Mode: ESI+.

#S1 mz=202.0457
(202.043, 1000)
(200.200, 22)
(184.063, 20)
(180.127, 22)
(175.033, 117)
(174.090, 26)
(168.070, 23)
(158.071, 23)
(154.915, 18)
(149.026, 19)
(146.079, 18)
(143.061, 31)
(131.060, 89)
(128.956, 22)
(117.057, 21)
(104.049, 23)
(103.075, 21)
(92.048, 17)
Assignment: Likely Thiabendazole, c1ccc2[nH]c(-c3cscn3)nc2c1 (C10H7N3S, [M+H]+). Estimated probability 0.84. Eluted at 85 s.
Chance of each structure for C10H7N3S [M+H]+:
  Thiabendazole, c1ccc2[nH]c(-c3cscn3)nc2c1: 0.84
  not listed: 0.16
Fragment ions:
  m/z 202.043 precursor
  m/z 175.033 C9H7N2S+ (HCN lost)
  m/z 158.071 C9H8N3+ (CS lost)
  m/z 143.061 C9H7N2+ (CHNS lost)
  m/z 131.060 C8H7N2+ (C2HNS lost)
  m/z 104.049 C7H6N+ (C3H2N2S lost)
  m/z 92.048 C6H6N+

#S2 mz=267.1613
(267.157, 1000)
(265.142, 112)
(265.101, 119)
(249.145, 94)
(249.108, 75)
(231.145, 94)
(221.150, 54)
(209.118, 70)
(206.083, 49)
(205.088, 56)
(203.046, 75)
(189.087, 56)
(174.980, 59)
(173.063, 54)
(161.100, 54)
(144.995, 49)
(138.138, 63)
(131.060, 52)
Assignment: Best ion formula, uncertain: C15H23O4+. A better scan would help confirm this. Eluted at 150 s.

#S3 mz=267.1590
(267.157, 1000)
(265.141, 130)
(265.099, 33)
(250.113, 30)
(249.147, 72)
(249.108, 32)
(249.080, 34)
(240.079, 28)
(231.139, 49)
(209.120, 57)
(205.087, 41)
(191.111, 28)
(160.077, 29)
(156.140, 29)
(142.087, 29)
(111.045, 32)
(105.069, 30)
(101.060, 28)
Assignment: Best ion formula, uncertain: C15H23O4+. Eluted at 162 s.

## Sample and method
Organism: Homo sapiens
MS platform: maXis
Preparation in this study: Skin swab extracts analysed by LC-MS/MS on a Bruker maXis qTOF; reference samples (standards, microbial cultures) run in the same way.
Study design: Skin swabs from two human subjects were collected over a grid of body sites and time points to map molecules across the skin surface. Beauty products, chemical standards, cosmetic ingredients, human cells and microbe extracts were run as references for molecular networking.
Material: skin swab
Dataset: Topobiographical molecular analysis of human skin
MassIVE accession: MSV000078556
